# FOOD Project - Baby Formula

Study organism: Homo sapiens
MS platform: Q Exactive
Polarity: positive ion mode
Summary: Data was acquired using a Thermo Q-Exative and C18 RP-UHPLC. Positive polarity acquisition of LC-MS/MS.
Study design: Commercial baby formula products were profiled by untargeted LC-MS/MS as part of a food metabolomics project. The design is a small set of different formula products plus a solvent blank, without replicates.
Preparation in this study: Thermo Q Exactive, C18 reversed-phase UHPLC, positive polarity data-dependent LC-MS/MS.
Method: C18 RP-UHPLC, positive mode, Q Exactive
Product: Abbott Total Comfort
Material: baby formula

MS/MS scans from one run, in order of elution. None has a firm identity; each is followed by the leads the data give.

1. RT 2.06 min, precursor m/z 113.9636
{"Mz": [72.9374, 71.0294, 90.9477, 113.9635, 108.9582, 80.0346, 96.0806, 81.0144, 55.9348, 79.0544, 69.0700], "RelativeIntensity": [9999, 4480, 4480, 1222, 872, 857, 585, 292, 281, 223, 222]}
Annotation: Likely iron adduct ion: FeC2H4NO+.

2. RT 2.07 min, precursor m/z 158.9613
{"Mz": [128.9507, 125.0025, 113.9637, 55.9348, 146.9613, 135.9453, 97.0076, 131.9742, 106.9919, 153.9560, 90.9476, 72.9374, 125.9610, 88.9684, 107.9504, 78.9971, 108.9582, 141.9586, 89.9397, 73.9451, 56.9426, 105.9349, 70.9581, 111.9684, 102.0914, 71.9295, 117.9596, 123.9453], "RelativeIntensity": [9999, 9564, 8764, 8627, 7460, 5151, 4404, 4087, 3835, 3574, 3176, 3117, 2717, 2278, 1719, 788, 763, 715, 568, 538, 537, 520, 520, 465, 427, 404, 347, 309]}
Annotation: Likely inorganic or metal-containing ion.

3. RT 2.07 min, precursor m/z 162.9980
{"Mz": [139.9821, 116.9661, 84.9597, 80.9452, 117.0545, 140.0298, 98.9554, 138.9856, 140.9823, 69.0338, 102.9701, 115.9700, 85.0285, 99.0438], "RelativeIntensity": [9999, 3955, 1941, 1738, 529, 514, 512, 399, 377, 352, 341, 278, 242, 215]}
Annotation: Likely inorganic or metal-containing ion. A better scan would help confirm this.

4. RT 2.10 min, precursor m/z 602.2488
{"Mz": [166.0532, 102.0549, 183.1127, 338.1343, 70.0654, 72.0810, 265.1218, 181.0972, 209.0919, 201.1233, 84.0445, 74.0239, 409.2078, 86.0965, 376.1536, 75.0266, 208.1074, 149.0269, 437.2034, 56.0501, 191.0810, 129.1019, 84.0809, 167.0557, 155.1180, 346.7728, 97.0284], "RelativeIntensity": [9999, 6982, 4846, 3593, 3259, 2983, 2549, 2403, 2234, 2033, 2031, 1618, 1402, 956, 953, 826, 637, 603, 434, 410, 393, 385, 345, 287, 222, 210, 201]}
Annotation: Low-mass fragments fit 102.0549 C4H8NO2+, 86.0965 C5H12N+, 84.0445 C4H6NO+, 74.0239 C2H4NO2+, 72.0810 C4H10N+, 70.0654 C4H8N+. Often a marker: 84.0445 (glutamate or glutamine fragment), 70.0654 (proline immonium); isomers are possible. Ranked ion formulas (unconfirmed): C33H36N3O8+ 0.14. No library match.

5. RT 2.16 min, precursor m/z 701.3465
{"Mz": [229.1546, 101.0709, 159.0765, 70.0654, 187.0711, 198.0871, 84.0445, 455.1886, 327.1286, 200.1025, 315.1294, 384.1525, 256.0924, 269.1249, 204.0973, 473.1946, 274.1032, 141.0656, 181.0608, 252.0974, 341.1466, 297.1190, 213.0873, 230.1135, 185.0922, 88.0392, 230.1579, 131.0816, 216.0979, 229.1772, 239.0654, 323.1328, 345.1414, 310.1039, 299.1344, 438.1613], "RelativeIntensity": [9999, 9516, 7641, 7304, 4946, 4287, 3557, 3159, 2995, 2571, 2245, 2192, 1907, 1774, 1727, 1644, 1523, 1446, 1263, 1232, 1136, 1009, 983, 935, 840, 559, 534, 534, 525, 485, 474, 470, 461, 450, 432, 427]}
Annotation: Tentatively CC(C)CC(NC(=O)C1CCCN1C(=O)C(C)NC(=O)C(CO)NC(=O)C(CCC(N)=O)NC(=O)C(C)NC(=O)C(N)CC(=O)O)C(=O)O or a related isomer (C29H48N8O12, [M+H]+). Class: Polypeptides.
Assigned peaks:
- 70.0654: C4H8N+
- 84.0445: C4H6NO+
- 88.0392: C3H6NO2+
- 101.0709: C4H9N2O+
- 131.0816: C5H11N2O2+
- 141.0656: C6H9N2O2+
- 159.0765: C6H11N2O3+
- 181.0608: C8H9N2O3+
- 185.0922: C8H13N2O3+
- 187.0711: C7H11N2O4+
- 198.0871: C8H12N3O3+
- 200.1025: C8H14N3O3+
- 204.0973: C7H14N3O4+
- 216.0979: C8H14N3O4+
- 229.1546: C11H21N2O3+
- 229.1772: C9H21N6O+
- 230.1135: C9H16N3O4+
- 239.0654: C10H11N2O5+
- 252.0974: C11H14N3O4+
- 256.0924: C10H14N3O5+
- 274.1032: C10H16N3O6+
- 323.1328: C13H23O9+
- 473.1946: C13H29N8O11+

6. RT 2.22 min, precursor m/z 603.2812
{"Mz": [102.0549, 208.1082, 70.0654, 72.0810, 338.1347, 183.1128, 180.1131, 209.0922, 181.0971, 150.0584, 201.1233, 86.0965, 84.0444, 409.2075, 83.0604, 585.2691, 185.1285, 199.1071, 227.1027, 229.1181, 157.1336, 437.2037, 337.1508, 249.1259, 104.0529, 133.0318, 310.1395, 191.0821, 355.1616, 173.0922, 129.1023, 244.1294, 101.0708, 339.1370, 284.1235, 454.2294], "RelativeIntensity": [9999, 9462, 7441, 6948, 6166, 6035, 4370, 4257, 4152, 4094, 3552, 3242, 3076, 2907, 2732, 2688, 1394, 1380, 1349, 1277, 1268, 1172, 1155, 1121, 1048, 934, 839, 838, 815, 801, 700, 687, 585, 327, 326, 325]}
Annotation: Low-mass fragments fit 173.0922 C7H13N2O3+, 157.1336 C8H17N2O+, 129.1023 C6H13N2O+, 102.0549 C4H8NO2+, 101.0708 C4H9N2O+, 86.0965 C5H12N+, 84.0444 C4H6NO+, 83.0604 C4H7N2+, 72.0810 C4H10N+, 70.0654 C4H8N+. Often a marker: 86.0965 (leucine or isoleucine immonium), 84.0444 (glutamate or glutamine fragment), 70.0654 (proline immonium); isomers are possible. Ranked ion formulas (unconfirmed): C33H39N4O7+ 0.20; C25H43N6O9S+ 0.17. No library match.

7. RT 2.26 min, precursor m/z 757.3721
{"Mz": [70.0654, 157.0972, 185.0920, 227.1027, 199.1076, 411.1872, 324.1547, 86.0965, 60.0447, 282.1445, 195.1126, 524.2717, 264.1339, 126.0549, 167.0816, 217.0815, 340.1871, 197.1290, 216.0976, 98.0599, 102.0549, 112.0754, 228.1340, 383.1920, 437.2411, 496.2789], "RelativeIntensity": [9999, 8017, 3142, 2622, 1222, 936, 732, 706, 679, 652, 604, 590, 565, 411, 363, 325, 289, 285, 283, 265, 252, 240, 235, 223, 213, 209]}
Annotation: Likely formula C32H52N8O13 ([M+H]+, ion C32H53N8O13+).
Assigned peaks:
- 60.0447: C2H6NO+
- 70.0654: C4H8N+
- 86.0965: C5H12N+
- 126.0549: C6H8NO2+
- 157.0972: C7H13N2O2+
- 185.0920: C8H13N2O3+
- 195.1126: C10H15N2O2+
- 199.1076: C9H15N2O3+
- 227.1027: C10H15N2O4+
- 264.1339: C13H18N3O3+
- 282.1445: C13H20N3O4+
- 324.1547: C15H22N3O5+

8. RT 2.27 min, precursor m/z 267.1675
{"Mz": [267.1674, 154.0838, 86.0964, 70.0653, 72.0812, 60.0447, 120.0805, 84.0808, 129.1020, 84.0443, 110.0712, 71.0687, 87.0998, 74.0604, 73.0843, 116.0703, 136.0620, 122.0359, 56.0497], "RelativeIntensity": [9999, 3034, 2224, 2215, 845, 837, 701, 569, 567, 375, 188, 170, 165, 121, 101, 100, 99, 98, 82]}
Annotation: Tentatively Leucylleucine, CC(C)CC(N)C(=O)NC(CC(C)C)C(=O)O or a related isomer (C12H24N2O3, [M+Na]+). Class: Carboxylic acids and derivatives.
Assigned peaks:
- 60.0447: C2H6NO+
- 70.0653: C4H8N+
- 72.0812: C4H10N+
- 84.0443: C4H6NO+
- 84.0808: C5H10N+
- 86.0964: C5H12N+
- 120.0805: C8H10N+
- 129.1020: C6H13N2O+
- 154.0838: C6H13NNaO2+
- 267.1674: C12H24N2NaO3+ (precursor)
Possible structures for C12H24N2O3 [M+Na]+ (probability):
- Isoleucylisoleucine, CCC(C)C(N)C(=O)NC(C(=O)O)C(C)CC (0.06)
- H-Ile-Leu-OH, CCC(C)C(N)C(=O)NC(CC(C)C)C(=O)O (0.04)
- Leucylleucine, CC(C)CC(N)C(=O)NC(CC(C)C)C(=O)O (0.04)
- none of these (0.86)
